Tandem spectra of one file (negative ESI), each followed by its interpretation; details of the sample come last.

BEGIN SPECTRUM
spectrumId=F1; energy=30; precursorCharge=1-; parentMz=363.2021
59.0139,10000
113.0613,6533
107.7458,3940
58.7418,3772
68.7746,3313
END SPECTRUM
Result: Composition C17H31O8-; not identified further. (p = 0.97) The spectrum may be mixed. RT = 414 s.
Peaks:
m/z 59.0139 C2H3O2-
m/z 113.0613 C6H9O2-

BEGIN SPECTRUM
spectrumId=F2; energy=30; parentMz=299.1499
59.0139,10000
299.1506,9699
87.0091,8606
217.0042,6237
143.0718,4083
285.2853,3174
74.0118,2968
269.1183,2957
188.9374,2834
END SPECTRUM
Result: Best ion formula, uncertain: C15H23O6-. This scan alone may not settle the call. (p = 0.74) The spectrum may be mixed. RT = 413 s.
Peaks:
m/z 59.0139 C2H3O2-
m/z 87.0091 C3H3O3-
m/z 143.0718 C7H11O3-
m/z 299.1506 C15H23O6- precursor

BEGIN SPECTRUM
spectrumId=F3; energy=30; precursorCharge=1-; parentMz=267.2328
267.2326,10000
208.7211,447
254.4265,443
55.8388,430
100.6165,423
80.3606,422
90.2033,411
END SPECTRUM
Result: Composition C17H31O2-; not identified further. This scan alone may not settle the call. RT = 416 s

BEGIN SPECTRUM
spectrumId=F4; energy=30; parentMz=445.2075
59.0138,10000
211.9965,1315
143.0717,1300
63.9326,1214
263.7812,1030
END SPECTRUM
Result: Best ion formula, uncertain: C21H33O10-. (p = 0.80) The spectrum may be mixed. RT = 417 s.
Peaks:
m/z 59.0138 C2H3O2-
m/z 143.0717 C7H11O3-

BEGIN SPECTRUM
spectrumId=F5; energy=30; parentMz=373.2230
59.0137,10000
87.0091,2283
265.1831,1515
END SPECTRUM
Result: Best ion formula, uncertain: C19H33O7-. (p = 0.72) The spectrum may be mixed. RT = 415 s.
Peaks:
m/z 59.0137 C2H3O2-
m/z 87.0091 C3H3O3-

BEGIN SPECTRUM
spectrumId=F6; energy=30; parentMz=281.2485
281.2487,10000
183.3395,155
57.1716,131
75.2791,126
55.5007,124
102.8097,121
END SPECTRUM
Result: Best ion formula, uncertain: C18H33O2-. Possibly formed in the source. RT = 417 s

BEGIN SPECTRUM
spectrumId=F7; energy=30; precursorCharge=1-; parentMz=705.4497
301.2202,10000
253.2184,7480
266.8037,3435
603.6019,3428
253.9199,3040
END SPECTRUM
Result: Best ion formula, uncertain: C40H66O8P-. RT = 415 s

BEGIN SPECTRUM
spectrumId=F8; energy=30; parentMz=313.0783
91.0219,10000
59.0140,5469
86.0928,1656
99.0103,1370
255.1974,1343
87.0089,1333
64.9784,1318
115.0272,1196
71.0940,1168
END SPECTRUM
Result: Tentative formulas, best first: C11H21O6S2- (49% of fragment height). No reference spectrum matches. The spectrum may be mixed. RT = 417 s

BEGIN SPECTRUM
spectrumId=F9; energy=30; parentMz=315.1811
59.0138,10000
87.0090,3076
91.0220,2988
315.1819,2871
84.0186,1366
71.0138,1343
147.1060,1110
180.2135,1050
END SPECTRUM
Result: Composition C16H27O6-; not identified further. This scan alone may not settle the call. (p = 0.97) The spectrum may be mixed. RT = 414 s.
Peaks:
m/z 59.0138 C2H3O2-
m/z 71.0138 C3H3O2-
m/z 87.0090 C3H3O3-
m/z 315.1819 C16H27O6- precursor

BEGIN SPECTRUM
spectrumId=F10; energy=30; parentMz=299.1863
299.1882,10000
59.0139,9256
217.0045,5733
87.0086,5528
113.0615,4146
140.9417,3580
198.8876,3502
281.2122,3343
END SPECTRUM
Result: Best ion formula, uncertain: C16H27O5-. (p = 0.54) The spectrum may be mixed. RT = 412 s.
Peaks:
m/z 59.0139 C2H3O2-
m/z 87.0086 C3H3O3-
m/z 113.0615 C6H9O2-
m/z 299.1882 C16H27O5- precursor

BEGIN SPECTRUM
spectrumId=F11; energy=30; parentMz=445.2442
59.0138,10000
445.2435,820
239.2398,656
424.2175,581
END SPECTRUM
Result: Best ion formula, uncertain: C22H37O9-. This scan alone may not settle the call. (p = 0.89) The spectrum may be mixed. RT = 415 s.
Peaks:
m/z 59.0138 C2H3O2-
m/z 445.2435 C22H37O9- precursor

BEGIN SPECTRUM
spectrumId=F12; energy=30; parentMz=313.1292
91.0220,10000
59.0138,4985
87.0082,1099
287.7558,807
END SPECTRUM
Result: Composition C15H21O7-; not identified further. Another ion of the same compound would help confirm this. The spectrum may be mixed. RT = 415 s

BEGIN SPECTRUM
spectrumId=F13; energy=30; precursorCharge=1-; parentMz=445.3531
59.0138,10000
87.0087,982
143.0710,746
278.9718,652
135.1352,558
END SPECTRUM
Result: Best ion formula, uncertain: C25H49O6-. This scan alone may not settle the call. (p = 0.83) The spectrum may be mixed. RT = 413 s.
Peaks:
m/z 59.0138 C2H3O2-
m/z 87.0087 C3H3O3-
m/z 143.0710 C7H11O3-

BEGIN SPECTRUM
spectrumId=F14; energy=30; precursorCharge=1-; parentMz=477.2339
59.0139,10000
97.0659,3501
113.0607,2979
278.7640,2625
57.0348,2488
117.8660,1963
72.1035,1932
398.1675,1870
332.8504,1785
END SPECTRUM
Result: Best ion formula, uncertain: C22H37O11-. (p = 0.68) The spectrum may be mixed. RT = 413 s.
Peaks:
m/z 57.0348 C3H5O-
m/z 59.0139 C2H3O2-
m/z 97.0659 C6H9O-
m/z 113.0607 C6H9O2-

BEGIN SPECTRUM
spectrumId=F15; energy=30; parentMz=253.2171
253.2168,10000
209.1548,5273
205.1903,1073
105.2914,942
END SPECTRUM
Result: Ion C16H29O2-, likely [M-H]- of C16H30O2; structure open. This scan alone may not settle the call. (p = 0.77) The spectrum may be mixed. RT = 416 s.
Peaks:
m/z 209.1548 C13H21O2- (C3H8 lost)
m/z 253.2168 C16H29O2- precursor

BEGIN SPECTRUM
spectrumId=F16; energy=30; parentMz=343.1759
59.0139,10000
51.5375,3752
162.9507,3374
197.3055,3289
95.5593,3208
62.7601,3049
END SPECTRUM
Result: Composition C17H27O7-; not identified further. This scan alone may not settle the call. Some main peaks are unassigned, so the spectrum may be mixed. The spectrum may be mixed. RT = 413 s

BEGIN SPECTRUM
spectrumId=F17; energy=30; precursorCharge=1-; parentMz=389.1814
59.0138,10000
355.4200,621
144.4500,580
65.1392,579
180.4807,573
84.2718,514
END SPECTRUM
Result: Composition C18H29O9-; not identified further. (p = 0.96) The spectrum may be mixed. RT = 412 s.
Peaks:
m/z 59.0138 C2H3O2-

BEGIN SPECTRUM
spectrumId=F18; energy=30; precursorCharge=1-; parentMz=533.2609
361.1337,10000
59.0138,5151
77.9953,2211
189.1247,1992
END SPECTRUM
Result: Best ion formula, uncertain: C25H41O12-. Another ion of the same compound would help confirm this. The spectrum may be mixed. RT = 412 s

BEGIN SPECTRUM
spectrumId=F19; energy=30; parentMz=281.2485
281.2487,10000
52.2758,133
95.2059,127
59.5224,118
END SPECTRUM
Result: Best ion formula, uncertain: C18H33O2-. Possibly formed in the source. RT = 411 s

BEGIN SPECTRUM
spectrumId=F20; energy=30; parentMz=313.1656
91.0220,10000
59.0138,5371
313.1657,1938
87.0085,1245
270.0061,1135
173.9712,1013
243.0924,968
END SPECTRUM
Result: Best ion formula, uncertain: C16H25O6-. This scan alone may not settle the call. The spectrum may be mixed. RT = 412 s

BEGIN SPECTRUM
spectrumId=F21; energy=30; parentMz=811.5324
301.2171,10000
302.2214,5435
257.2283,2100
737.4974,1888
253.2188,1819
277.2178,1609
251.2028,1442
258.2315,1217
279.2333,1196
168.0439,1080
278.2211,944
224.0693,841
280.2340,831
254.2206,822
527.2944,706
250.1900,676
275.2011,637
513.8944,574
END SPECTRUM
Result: Best ion formula, uncertain: C44H77NO10P-. Class: Glycerophospholipids. What was isolated is the M+1 isotope of that ion. (p = 0.87) The spectrum may be mixed. RT = 412 s

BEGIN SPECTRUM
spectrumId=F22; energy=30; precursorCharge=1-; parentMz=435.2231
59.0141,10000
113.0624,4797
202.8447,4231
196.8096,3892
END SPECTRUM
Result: Best ion formula, uncertain: C20H35O10-. Some main peaks are unassigned, so the spectrum may be mixed. The spectrum may be mixed. RT = 417 s

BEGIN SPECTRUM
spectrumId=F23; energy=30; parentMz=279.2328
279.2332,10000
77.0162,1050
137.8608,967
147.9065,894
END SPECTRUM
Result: Best ion formula, uncertain: C18H31O2-. Another ion of the same compound would help confirm this. RT = 416 s

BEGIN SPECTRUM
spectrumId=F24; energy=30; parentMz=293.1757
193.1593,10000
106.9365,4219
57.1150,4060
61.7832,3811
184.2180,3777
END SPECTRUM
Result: Best ion formula, uncertain: C17H25O4-. Some main peaks are unassigned, so the spectrum may be mixed. RT = 415 s

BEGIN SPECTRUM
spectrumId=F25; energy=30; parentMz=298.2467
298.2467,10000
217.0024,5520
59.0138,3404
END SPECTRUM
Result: Best ion formula, uncertain: C18H33O3-. What was isolated is the M+1 isotope of that ion. The spectrum may be mixed. RT = 414 s

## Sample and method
MS platform: Thermo Orbitrap ID-X Tribrid
Study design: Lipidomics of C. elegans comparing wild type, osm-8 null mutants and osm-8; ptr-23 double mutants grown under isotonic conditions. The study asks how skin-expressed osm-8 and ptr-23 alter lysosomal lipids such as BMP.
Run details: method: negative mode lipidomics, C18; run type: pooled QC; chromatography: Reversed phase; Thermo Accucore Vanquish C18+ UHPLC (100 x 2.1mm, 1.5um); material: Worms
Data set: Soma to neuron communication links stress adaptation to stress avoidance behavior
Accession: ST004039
